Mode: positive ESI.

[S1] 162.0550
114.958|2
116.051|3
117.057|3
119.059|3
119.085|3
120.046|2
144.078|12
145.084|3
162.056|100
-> Likely formula C9H7NO2 ([M+H]+, ion C9H8NO2+). tR 83 s.

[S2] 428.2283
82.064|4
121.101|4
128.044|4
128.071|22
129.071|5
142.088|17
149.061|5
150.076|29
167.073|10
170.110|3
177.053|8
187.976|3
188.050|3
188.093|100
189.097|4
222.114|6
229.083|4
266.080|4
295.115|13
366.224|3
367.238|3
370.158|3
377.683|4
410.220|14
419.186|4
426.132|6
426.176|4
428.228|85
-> Mass differences fit H2O to 410.220. Fragments with one fitting formula: 142.088 C7H12NO2+. tR 101 s.

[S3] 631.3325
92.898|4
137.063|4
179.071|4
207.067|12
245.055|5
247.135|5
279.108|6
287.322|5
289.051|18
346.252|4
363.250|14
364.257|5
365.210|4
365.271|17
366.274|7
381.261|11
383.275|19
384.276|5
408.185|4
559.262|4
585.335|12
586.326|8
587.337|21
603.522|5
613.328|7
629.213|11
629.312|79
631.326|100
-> Ion formula probably C29H52NaO13+. A better scan would help confirm this. tR 215 s.

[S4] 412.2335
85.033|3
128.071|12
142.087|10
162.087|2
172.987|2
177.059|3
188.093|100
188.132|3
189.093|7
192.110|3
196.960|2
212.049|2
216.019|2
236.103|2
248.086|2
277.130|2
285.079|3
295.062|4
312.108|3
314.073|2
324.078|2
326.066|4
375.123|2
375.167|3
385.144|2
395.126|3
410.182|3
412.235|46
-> No annotation. tR 132 s.

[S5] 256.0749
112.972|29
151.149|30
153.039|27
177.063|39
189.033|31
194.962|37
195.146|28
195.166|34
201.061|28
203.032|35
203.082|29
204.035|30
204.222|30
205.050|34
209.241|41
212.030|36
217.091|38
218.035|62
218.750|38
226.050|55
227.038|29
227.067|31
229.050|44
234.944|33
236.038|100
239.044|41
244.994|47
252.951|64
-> No confident match or formula. tR 292 s.

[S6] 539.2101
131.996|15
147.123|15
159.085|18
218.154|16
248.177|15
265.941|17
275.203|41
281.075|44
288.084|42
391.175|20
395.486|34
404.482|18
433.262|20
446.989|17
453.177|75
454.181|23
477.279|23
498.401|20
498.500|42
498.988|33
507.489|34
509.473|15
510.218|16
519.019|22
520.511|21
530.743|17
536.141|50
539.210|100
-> Fragments with one fitting formula: 147.123 C5H15N4O+. tR 231 s.

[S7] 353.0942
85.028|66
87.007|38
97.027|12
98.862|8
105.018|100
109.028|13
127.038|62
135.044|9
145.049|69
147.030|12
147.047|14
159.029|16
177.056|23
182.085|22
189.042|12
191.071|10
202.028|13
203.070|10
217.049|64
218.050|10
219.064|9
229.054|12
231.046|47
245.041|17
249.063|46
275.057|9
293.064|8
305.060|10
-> Fragments with one fitting formula: 105.018 C3H5O4+, 87.007 C3H3O3+, 85.028 C4H5O2+. tR 75 s.

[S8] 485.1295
85.028|19 C4H5O2+
121.035|19
127.040|20 C6H7O3+
131.048|17 C9H7O+
139.078|18
147.045|24 C9H7O2+
161.060|35 C10H9O2+
163.081|21
187.040|20 C11H7O3+
188.021|16
189.060|19
201.165|25 C15H21+
205.051|15 C11H9O4+
217.053|48
221.116|23 C13H17O3+
239.129|77 C13H19O4+
243.072|23 C7H15O9+
259.100|43
263.055|100 C13H11O6+
284.259|16
303.125|44 C17H19O5+
323.077|50 C15H15O8+
323.116|19 C16H19O7+
324.085|22
336.714|17
361.905|17
483.092|23
483.179|34
-> Ion formula probably C21H25O13+. Confidence 0.66. tR 106 s.

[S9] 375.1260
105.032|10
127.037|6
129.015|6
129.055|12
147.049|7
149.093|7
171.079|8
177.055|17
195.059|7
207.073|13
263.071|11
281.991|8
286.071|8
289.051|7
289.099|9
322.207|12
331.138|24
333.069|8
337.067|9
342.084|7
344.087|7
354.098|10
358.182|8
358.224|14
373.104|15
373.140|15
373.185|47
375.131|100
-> Mass differences fit CH5N to 344.087, CO2 to 331.138. tR 96 s.

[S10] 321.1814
86.098|26 C5H12N+
109.101|12 C8H13+
111.080|10 C7H11O+
115.056|10 C9H7+
120.083|16
121.081|16
123.117|9 C9H15+
128.107|21 C7H14NO+
156.104|16 C8H14NO2+
166.087|100 C9H12NO2+
169.068|10
189.069|14 C15H9+
197.057|11 C8H9N2O4+
202.028|12
204.055|10
217.113|13
228.087|10
229.076|12
269.116|10
273.114|9
281.079|53
291.120|10
299.090|23
301.146|11
303.153|9
305.034|9
314.663|11
319.135|12
-> Likely formula C17H24N2O4 ([M+H]+, ion C17H25N2O4+). A better scan would help confirm this. Confidence 0.78. tR 206 s.
Candidates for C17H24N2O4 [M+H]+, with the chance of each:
14% CC(=O)NC(CC(C)C)C(=O)NC(Cc1ccccc1)C(=O)O
86% something else

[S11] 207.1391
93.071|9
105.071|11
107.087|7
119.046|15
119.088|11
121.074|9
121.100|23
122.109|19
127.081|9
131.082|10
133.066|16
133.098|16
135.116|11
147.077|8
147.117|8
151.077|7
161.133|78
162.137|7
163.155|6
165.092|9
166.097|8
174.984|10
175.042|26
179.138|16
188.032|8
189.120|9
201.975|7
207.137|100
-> Ion formula probably C13H19O2+. tR 159 s.

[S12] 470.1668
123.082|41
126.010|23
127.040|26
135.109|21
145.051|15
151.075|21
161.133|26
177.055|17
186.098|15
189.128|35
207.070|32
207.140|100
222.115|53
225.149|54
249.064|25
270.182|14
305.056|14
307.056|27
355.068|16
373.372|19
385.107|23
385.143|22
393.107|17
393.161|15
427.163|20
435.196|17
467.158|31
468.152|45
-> Mass differences fit HNCO to 427.163. Fragments with one fitting formula: 161.133 C12H17+, 123.082 C8H11O+. tR 135 s.

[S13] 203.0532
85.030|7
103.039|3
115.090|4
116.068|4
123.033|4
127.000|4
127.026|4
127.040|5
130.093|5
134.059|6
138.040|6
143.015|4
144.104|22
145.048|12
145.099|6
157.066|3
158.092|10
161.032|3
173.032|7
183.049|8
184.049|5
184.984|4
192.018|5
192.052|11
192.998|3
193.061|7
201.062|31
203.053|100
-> Fragments with one fitting formula: 103.039 C4H7O3+. tR 16 s.

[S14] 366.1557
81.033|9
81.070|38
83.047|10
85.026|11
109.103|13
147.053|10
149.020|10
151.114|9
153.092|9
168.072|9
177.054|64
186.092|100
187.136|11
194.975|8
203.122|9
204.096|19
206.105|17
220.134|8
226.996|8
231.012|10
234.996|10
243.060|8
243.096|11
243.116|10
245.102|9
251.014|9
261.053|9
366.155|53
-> Mass differences fit C6H12O6 to 186.092. tR 90 s.

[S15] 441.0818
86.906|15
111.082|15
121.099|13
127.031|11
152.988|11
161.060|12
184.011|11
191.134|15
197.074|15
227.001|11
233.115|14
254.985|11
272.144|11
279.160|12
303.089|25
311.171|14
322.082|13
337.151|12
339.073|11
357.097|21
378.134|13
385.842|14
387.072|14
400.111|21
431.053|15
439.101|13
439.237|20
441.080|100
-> Ion formula probably C20H18NaO10+. Another ion of the same compound would help confirm this. tR 194 s.

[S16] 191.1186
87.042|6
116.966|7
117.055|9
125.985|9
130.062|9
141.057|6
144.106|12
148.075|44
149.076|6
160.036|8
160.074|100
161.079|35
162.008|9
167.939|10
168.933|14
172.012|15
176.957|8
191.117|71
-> Composition C11H15N2O+; not identified further. A better scan would help confirm this. tR 44 s.

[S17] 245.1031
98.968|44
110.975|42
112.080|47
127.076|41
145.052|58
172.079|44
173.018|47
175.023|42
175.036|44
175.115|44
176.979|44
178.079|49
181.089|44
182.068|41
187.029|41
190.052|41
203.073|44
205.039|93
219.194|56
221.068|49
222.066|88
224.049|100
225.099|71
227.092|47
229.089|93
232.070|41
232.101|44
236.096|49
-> Ion formula probably C11H17O6+. A better scan would help confirm this. Much of the strong signal is not assigned to this ion. tR 104 s.

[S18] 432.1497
120.044|10 C7H6NO+
138.055|28 C7H8NO2+
139.064|6
147.044|10 C9H7O2+
147.083|5
150.054|9 C8H8NO2+
156.066|22 C7H10NO3+
166.049|22 C8H8NO3+
168.070|5
177.058|58
184.062|83 C8H10NO4+
185.067|7
187.134|7 C10H19O3+
194.049|5
226.076|6
239.120|8
274.080|14
289.108|6 C16H17O5+
303.055|6
310.092|28 C14H16NO7+
312.093|6 C10H18NO10+
328.103|50 C14H18NO8+
329.110|5 C11H21O11+
345.063|6
387.159|9
392.959|5
414.144|7 C18H24NO10+
432.150|100 C18H26NO11+ precursor
-> Ion formula probably C18H26NO11+. Confidence 0.71. tR 98 s.

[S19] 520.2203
119.046|7
121.064|19 C8H9O+
127.037|6
147.042|17
151.075|6 C9H11O2+
152.106|17
154.048|6
174.066|7
175.040|26 C10H7O3+
177.058|5
189.164|5 C14H21+
207.066|99 C11H11O4+
208.054|5
208.071|9
219.106|14
229.083|8
284.117|5
351.104|7
364.434|5
391.702|5
433.108|5
483.191|5
498.497|5
507.507|8
507.944|5
518.223|7
518.283|9
520.220|100 C26H34NO10+ precursor
-> Likely formula C26H33NO10 ([M+H]+, ion C26H34NO10+). A better scan would help confirm this. Confidence 0.92. tR 135 s.
Candidates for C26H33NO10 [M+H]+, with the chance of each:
19% CNCCc1ccc(OC2OC(COC(=O)C=Cc3cc(OC)c(O)c(OC)c3)C(O)C(O)C2O)cc1 (in silico)
81% something else

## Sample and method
Sample origin: Citrus sinensis
Instrument: maXis 4G
Preparation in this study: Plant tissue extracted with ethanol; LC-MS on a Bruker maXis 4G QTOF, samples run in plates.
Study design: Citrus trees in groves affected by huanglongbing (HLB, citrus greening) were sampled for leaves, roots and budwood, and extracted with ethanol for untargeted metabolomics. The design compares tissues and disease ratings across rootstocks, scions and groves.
Genotype: rootstock: Swingle
Strain: Hamlin
Material: Leaf
Health: Sick
Hlb disease rating: 5
Dataset: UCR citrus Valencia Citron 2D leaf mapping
